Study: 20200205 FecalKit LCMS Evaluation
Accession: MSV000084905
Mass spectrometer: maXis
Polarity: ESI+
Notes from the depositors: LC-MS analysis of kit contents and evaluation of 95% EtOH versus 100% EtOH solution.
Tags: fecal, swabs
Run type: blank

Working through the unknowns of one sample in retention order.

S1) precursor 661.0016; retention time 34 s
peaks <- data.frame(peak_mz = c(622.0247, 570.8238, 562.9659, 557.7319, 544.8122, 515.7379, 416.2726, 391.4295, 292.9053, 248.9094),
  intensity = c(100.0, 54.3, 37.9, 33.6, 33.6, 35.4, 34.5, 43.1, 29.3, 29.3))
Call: Likely inorganic or metal-containing ion.

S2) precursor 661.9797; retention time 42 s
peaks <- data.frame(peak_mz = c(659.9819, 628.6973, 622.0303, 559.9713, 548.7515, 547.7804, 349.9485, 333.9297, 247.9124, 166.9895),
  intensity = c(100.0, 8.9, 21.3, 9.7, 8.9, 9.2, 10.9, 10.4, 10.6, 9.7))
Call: Likely inorganic or metal-containing ion.

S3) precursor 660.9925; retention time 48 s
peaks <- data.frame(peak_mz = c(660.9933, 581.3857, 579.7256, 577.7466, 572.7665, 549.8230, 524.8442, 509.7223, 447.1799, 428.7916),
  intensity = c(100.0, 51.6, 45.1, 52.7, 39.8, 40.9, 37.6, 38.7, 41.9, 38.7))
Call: Likely inorganic or metal-containing ion.

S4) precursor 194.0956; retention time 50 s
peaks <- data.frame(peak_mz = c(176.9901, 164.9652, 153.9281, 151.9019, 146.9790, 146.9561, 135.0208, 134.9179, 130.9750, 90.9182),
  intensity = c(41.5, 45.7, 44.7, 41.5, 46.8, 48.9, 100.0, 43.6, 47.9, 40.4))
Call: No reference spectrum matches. No confident formula. Neutral losses: C3H9N to 135.0208.

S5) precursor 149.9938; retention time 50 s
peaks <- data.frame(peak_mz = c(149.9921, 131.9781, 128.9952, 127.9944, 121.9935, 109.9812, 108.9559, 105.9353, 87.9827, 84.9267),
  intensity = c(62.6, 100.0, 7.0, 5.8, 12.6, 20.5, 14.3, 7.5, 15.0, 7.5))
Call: Likely inorganic or metal-containing ion.

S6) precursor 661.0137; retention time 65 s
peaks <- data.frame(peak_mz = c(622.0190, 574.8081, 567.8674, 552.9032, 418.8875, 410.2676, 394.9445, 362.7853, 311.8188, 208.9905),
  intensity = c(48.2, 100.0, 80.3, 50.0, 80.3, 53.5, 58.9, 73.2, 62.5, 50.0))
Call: Likely inorganic or metal-containing ion.

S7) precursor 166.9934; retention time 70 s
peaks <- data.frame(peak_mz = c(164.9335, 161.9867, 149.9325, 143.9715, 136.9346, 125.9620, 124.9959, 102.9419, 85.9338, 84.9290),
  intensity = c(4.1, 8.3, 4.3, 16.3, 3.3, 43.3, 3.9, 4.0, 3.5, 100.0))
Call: Likely inorganic or metal-containing ion.

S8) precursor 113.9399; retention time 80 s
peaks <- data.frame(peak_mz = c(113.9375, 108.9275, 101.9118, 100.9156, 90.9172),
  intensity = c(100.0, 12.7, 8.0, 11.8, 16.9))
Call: Likely inorganic or metal-containing ion.

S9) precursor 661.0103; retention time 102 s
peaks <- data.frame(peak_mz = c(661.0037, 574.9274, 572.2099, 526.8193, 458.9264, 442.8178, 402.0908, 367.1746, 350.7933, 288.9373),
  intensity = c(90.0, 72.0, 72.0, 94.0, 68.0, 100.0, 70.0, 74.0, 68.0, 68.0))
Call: Likely inorganic or metal-containing ion.

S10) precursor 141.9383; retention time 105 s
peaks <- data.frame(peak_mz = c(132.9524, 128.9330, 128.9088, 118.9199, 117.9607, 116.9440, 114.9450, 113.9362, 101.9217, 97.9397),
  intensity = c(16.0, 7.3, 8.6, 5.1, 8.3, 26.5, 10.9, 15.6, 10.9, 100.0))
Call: Likely inorganic or metal-containing ion.

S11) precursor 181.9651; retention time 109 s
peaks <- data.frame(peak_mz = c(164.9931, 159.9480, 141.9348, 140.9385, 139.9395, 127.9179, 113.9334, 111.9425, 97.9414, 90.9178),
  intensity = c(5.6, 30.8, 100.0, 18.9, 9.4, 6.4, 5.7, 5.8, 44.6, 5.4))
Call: Likely inorganic or metal-containing ion.

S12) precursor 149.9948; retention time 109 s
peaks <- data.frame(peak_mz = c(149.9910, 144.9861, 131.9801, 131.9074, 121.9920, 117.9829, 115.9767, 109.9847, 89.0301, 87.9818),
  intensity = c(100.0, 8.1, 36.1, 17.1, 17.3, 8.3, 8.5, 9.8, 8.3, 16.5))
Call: Likely inorganic or metal-containing ion.

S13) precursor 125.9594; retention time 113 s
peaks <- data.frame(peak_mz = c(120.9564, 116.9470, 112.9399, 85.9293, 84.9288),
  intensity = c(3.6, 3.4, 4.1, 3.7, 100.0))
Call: Likely inorganic or metal-containing ion.

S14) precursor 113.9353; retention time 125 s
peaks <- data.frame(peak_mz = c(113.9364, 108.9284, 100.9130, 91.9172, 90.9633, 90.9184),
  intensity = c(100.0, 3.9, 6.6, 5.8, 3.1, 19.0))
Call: Likely inorganic or metal-containing ion.

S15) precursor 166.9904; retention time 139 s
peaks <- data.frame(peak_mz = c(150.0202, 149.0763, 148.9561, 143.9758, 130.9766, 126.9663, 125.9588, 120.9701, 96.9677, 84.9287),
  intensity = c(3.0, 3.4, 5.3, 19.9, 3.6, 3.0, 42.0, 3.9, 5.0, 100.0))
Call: Likely inorganic or metal-containing ion.

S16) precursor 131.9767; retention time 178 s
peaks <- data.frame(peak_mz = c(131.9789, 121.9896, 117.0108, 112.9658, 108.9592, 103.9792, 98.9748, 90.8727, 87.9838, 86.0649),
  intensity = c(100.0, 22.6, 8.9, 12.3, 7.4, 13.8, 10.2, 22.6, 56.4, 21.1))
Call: Likely inorganic or metal-containing ion.

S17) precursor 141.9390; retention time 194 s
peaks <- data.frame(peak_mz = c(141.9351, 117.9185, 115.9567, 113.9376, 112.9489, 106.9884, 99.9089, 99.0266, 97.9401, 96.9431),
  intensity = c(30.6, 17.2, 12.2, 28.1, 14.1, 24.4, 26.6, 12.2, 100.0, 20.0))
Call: Likely inorganic or metal-containing ion.

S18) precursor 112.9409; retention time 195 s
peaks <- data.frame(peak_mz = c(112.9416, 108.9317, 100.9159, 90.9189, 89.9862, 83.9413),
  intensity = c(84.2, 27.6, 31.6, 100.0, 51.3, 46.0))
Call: Likely inorganic or metal-containing ion.

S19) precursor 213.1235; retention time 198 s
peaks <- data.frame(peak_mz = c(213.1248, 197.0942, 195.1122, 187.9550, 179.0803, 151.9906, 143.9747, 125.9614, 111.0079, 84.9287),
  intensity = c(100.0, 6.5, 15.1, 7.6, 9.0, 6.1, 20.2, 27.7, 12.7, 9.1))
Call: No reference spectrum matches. No confident formula. Neutral losses: H2O to 195.1122. Small ions: 111.0079 C5H3O3+.

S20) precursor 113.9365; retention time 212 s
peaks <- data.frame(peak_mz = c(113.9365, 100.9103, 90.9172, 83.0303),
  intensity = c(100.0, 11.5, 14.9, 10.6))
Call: Likely inorganic or metal-containing ion.

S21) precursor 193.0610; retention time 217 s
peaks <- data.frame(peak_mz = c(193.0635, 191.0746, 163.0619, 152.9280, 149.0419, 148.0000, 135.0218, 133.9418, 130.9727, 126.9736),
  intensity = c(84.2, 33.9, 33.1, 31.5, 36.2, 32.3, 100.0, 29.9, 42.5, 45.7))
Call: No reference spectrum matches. No confident formula.

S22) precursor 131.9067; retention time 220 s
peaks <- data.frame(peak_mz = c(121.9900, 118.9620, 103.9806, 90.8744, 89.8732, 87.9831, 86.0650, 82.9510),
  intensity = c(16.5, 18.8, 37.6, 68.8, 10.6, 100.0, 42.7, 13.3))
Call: Likely inorganic or metal-containing ion.

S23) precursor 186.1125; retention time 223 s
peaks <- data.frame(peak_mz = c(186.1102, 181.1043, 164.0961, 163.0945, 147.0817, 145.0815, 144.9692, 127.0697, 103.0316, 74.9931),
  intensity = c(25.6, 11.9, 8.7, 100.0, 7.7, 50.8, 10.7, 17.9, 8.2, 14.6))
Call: Ion formula probably C9H16NO3+. A better scan would help confirm this. Much of the strong signal is not assigned to this ion.

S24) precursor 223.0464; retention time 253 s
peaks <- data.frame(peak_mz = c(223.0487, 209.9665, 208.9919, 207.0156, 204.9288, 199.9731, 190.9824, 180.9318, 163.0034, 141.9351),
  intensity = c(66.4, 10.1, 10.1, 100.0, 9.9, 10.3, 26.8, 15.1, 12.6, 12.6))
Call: Likely inorganic or metal-containing ion.

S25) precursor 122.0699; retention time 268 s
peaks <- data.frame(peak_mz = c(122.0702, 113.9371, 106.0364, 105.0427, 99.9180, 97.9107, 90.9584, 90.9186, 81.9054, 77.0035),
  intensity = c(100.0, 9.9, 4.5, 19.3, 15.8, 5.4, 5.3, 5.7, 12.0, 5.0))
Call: Likely inorganic or metal-containing ion. A better scan would help confirm this.

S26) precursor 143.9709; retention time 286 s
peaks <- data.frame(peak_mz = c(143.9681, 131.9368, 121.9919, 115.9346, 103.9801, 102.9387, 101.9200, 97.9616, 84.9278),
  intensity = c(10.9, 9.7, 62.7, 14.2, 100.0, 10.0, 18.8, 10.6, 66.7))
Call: Likely inorganic or metal-containing ion.

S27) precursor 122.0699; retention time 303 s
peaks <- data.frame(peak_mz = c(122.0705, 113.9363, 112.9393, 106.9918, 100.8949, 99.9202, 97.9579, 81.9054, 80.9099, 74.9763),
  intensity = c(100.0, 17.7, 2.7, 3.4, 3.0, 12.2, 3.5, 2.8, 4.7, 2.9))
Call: Likely inorganic or metal-containing ion.

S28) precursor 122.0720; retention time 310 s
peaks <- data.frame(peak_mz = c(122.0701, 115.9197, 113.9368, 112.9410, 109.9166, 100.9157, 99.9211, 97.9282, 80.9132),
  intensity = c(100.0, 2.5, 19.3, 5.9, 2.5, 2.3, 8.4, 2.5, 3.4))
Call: Likely inorganic or metal-containing ion.

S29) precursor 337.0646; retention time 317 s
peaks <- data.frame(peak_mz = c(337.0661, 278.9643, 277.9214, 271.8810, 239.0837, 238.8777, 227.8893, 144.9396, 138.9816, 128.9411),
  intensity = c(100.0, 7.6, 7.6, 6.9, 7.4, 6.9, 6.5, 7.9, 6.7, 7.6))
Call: Likely inorganic or metal-containing ion.

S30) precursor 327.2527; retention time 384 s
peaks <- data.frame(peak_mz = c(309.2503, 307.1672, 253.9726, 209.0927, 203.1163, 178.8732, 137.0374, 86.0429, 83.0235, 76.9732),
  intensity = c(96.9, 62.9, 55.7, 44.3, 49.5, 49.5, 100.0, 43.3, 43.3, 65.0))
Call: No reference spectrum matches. No confident formula. Small ions: 83.0235 C3H3N2O+.

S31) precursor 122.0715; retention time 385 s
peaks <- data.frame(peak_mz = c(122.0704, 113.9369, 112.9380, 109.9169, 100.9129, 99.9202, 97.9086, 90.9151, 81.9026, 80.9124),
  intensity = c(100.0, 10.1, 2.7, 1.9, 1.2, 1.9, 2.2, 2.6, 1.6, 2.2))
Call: Likely inorganic or metal-containing ion.

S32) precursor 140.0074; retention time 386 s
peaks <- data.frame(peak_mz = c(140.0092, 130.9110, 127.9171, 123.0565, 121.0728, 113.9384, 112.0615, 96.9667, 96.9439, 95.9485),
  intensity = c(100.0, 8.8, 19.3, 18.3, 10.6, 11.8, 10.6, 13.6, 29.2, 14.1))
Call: Likely inorganic or metal-containing ion.

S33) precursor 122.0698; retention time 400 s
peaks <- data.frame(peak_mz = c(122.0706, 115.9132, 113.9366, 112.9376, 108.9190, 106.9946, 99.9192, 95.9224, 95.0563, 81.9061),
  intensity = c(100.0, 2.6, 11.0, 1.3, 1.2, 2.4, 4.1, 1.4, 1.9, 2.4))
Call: Likely inorganic or metal-containing ion.

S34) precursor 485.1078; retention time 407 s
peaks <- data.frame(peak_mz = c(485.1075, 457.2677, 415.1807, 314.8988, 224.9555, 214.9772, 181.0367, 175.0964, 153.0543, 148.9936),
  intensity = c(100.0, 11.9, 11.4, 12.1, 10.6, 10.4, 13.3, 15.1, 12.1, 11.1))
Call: Ion formula probably C22H22NaO11+. A better scan would help confirm this.
